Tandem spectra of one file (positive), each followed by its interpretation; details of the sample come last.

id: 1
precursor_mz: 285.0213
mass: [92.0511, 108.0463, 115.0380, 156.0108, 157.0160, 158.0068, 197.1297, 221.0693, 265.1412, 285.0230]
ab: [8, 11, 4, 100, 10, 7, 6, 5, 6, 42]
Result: [M+H]+ of C10H9ClN4O2S; best candidate, uncertain: Sulfachloropyridazine, Nc1ccc(S(=O)(=O)Nc2ccc(Cl)nn2)cc1. Likely class: Benzene and substituted derivatives. Observed at 145 s.
Candidates for C10H9ClN4O2S [M+H]+, with the chance of each: 0.61 Sulfachloropyridazine, Nc1ccc(S(=O)(=O)Nc2ccc(Cl)nn2)cc1; 0.04 Sulfaclozine, Nc1ccc(S(=O)(=O)Nc2cncc(Cl)n2)cc1; 0.35 not listed

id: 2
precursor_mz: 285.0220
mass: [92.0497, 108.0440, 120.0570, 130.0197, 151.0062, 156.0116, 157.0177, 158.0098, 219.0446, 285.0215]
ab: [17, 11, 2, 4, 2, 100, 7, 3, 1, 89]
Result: [M+H]+ of C10H9ClN4O2S; best candidate, uncertain: Sulfachloropyridazine, Nc1ccc(S(=O)(=O)Nc2ccc(Cl)nn2)cc1. Likely class: Benzene and substituted derivatives. Observed at 146 s.
Candidates for C10H9ClN4O2S [M+H]+, with the chance of each: 0.65 Sulfachloropyridazine, Nc1ccc(S(=O)(=O)Nc2ccc(Cl)nn2)cc1; 0.04 Sulfaclozine, Nc1ccc(S(=O)(=O)Nc2cncc(Cl)n2)cc1; 0.31 not listed

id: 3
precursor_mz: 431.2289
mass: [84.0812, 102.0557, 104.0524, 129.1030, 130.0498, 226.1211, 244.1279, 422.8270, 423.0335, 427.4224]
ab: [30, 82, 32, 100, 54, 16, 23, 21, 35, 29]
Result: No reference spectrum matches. No confident formula. Small ions: 130.0498 C5H8NO3+, 129.1030 C6H13N2O+, 102.0557 C4H8NO2+, 84.0812 C5H10N+. Observed at 146 s.

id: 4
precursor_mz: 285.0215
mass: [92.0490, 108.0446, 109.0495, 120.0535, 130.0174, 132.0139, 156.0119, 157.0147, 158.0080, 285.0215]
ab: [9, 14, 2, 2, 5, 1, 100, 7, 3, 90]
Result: [M+H]+ of C10H9ClN4O2S; best candidate, uncertain: Sulfachloropyridazine, Nc1ccc(S(=O)(=O)Nc2ccc(Cl)nn2)cc1. Observed at 147 s.
Candidates for C10H9ClN4O2S [M+H]+, with the chance of each: 0.65 Sulfachloropyridazine, Nc1ccc(S(=O)(=O)Nc2ccc(Cl)nn2)cc1; 0.04 Sulfaclozine, Nc1ccc(S(=O)(=O)Nc2cncc(Cl)n2)cc1; 0.31 not listed

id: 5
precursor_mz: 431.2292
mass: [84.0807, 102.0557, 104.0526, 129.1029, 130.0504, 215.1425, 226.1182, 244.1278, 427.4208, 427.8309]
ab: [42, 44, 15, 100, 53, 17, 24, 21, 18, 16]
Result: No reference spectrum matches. No confident formula. Small ions: 130.0504 C5H8NO3+, 129.1029 C6H13N2O+, 102.0557 C4H8NO2+, 84.0807 C5H10N+. Observed at 148 s.

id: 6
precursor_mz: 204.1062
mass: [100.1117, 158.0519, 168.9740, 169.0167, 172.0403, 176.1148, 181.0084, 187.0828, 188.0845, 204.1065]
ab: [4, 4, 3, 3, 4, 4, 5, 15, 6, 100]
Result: The ion is C9H18NO2S+. This scan alone may not settle the call. Observed at 152 s.

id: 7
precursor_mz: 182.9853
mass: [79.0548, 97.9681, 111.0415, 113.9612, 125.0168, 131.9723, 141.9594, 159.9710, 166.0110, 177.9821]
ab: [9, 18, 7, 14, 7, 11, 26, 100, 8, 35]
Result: Likely inorganic or metal-containing ion. Observed at 156 s.

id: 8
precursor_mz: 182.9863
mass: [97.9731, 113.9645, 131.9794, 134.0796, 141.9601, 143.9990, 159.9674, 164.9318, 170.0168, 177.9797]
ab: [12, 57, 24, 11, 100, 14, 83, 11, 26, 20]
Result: Likely inorganic or metal-containing ion. Observed at 158 s.

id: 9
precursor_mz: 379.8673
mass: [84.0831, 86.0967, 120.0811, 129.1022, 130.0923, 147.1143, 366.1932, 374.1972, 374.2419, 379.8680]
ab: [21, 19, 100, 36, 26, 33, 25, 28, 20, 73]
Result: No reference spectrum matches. No confident formula. Small ions: 120.0811 C8H10N+, 86.0967 C5H12N+. Observed at 158 s.

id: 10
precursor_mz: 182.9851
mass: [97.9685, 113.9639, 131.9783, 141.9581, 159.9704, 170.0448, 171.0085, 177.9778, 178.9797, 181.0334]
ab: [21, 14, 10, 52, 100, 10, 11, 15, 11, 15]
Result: Likely inorganic or metal-containing ion. Observed at 165 s.

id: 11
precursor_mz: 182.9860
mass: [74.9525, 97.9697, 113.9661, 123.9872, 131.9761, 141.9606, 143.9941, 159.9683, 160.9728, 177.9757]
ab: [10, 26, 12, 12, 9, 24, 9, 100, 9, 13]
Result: Likely inorganic or metal-containing ion. Observed at 166 s.

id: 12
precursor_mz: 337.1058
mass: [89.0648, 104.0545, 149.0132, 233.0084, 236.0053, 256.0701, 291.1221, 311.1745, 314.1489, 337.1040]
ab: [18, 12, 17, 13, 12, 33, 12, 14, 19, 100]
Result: Best ion formula, uncertain: C15H22KO6+. Another ion of the same compound would help confirm this. Observed at 168 s.

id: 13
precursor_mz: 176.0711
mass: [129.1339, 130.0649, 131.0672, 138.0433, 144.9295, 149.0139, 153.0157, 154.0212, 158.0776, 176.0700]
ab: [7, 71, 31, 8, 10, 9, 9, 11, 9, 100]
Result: Likely formula C10H9NO2 ([M+H]+, ion C10H10NO2+). Observed at 168 s.

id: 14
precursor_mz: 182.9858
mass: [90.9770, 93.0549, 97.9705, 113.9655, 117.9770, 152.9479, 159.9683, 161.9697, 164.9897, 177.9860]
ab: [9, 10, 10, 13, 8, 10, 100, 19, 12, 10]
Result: Likely inorganic or metal-containing ion. Observed at 176 s.

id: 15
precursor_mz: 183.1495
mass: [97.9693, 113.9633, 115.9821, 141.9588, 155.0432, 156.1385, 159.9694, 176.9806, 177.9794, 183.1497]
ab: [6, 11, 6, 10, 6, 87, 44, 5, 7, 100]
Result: Likely formula C10H18N2O ([M+H]+, ion C10H19N2O+). Observed at 182 s.

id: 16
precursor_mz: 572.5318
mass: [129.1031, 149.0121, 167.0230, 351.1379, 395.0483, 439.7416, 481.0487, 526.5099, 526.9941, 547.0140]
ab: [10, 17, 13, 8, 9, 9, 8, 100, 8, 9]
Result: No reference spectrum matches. No confident formula. Small ions: 129.1031 C6H13N2O+. Observed at 186 s.

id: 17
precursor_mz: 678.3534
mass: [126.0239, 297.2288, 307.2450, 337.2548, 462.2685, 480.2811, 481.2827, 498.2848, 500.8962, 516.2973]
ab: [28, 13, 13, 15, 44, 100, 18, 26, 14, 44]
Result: Best ion formula, uncertain: C32H56NO12S+. Observed at 194 s.
Candidates for C32H55NO12S [M+H]+, with the chance of each: 0.22 CC(CCC(=O)NCCS(=O)(=O)O)C1CCC2C3C(O)CC4CC(OC5OC(CO)C(O)C(O)C5O)CCC4(C)C3CC(O)C12C; 0.78 not listed

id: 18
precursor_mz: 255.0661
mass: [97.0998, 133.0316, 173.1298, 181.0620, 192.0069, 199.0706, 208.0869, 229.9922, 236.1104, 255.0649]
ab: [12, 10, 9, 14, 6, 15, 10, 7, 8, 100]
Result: Best ion formula, uncertain: C15H11O4+. This scan alone may not settle the call. Observed at 200 s.

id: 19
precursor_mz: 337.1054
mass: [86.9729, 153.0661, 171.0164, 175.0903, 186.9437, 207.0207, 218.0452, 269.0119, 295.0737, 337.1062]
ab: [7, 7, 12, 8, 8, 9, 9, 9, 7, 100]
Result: Best ion formula, uncertain: C18H18NaO5+. Another ion of the same compound would help confirm this. Observed at 202 s.

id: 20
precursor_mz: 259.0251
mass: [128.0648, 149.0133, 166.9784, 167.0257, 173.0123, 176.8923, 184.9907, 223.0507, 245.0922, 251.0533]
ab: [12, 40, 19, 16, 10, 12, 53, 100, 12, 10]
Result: Likely metal adduct ion. Observed at 211 s.

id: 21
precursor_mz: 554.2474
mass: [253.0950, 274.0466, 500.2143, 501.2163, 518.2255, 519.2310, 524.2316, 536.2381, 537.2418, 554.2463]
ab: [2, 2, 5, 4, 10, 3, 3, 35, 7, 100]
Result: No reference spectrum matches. No confident formula. Losses from the precursor: H2O to 536.2381, 2 H2O to 518.2255, 3 H2O to 500.2143. Observed at 218 s.

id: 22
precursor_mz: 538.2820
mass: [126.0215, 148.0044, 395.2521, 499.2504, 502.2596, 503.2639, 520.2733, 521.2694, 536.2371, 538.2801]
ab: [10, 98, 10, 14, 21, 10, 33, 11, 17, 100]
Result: Likely formula C26H45NO7S ([M+Na]+, ion C26H45NNaO7S+). Likely class: Steroids and steroid derivatives. This scan alone may not settle the call. Observed at 220 s.

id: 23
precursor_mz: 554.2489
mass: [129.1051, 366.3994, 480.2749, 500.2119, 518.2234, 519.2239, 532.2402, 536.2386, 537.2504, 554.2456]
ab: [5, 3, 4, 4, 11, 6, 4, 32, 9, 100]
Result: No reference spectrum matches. Tentative formulas, best first: C30H37FN3O4S+ (56% of fragment height). Losses from the precursor: H2O to 536.2386. Observed at 220 s.

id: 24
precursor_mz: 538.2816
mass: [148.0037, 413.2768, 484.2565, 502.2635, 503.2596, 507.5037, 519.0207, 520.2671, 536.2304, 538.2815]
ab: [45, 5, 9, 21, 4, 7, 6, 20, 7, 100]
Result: [M+Na]+ of C26H45NO7S; a weak lead is Taurocholic acid, CC(CCC(=O)NCCS(=O)(=O)O)C1CCC2C3C(O)CC4CC(O)CCC4(C)C3CC(O)C12C or something close to it. Likely class: Steroids and steroid derivatives. Observed at 221 s.

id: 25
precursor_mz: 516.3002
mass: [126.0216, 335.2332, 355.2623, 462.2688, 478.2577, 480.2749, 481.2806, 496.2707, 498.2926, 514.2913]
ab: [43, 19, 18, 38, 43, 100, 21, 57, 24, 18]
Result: The ion is C26H46NO7S+. This scan alone may not settle the call. Observed at 223 s.

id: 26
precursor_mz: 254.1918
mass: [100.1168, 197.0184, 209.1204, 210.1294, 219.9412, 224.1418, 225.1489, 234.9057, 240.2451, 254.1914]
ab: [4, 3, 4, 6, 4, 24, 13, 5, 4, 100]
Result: Best ion formula, uncertain: C18H24N+. This scan alone may not settle the call. Observed at 227 s.

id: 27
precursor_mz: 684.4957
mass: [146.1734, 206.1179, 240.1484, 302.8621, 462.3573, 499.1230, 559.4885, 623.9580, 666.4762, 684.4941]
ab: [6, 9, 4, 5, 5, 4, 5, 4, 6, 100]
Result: Best ion formula, uncertain: C40H66N3O6+. This scan alone may not settle the call. Observed at 246 s.

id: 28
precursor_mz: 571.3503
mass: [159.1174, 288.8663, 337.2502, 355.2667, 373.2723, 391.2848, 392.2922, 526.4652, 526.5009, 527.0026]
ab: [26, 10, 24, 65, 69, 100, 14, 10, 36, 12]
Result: Assigned ions: 391.2848 C24H39O4+, 159.1174 C12H15+. Best ion formula, uncertain: C30H51O10+. Observed at 250 s.

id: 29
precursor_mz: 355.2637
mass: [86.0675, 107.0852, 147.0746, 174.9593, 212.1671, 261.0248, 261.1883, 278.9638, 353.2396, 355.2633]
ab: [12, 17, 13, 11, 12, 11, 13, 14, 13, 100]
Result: Best ion formula, uncertain: C24H35O2+. Much of the strong signal is not assigned to this ion. Observed at 260 s.

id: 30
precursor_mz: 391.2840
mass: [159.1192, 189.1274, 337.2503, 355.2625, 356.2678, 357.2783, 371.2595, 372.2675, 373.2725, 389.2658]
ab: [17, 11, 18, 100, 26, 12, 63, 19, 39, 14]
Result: Likely formula C24H38O4 ([M+H]+, ion C24H39O4+). Observed at 261 s.

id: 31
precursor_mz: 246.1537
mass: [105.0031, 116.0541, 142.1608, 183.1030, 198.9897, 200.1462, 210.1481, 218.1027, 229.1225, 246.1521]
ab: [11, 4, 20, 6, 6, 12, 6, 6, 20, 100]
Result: Best ion formula, uncertain: C12H24NO2S+. This scan alone may not settle the call. Observed at 264 s.

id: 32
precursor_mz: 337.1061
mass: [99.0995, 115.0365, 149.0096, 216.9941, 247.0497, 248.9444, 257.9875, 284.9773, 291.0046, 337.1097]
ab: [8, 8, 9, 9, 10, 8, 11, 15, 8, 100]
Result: Best ion formula, uncertain: C20H17O5+. This scan alone may not settle the call. Observed at 267 s.

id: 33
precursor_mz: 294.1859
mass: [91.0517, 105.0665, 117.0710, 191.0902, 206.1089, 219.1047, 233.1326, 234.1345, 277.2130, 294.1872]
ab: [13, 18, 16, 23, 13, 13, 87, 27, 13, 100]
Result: [M+H]+ of C20H23NO; best candidate, uncertain: Amitriptylinoxide, C[N+](C)([O-])CCC=C1c2ccccc2CCc2ccccc21. Observed at 270 s.

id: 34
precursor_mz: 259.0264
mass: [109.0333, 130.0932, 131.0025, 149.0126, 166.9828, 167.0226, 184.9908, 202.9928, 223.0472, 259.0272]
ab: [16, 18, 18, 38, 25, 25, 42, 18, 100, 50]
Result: Probably not a sample metabolite as such: iron adduct ion, FeC9H15O5+. This scan alone may not settle the call. Observed at 276 s.

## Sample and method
Species: Mus musculus
MS platform: maXis
Material: small intestine
Treatment: poly I:C, Streptococcus
Study: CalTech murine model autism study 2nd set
